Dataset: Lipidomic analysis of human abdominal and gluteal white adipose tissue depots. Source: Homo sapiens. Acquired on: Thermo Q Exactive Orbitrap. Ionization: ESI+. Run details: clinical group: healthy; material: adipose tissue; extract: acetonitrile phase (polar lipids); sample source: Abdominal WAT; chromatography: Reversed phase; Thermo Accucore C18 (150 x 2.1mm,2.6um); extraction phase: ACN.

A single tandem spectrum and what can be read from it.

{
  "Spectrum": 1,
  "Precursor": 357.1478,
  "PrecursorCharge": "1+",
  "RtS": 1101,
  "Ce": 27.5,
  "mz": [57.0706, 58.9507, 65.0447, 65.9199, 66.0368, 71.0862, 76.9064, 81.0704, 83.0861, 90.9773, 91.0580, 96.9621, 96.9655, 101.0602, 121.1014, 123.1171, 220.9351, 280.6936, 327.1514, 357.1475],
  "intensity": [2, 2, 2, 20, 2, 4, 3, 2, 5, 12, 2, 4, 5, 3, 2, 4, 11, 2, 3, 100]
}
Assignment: Small ions: 123.1171 C9H15+, 121.1014 C9H13+, 101.0602 C5H9O2+, 83.0861 C6H11+, 81.0704 C6H9+, 71.0862 C5H11+, 57.0706 C4H9+.
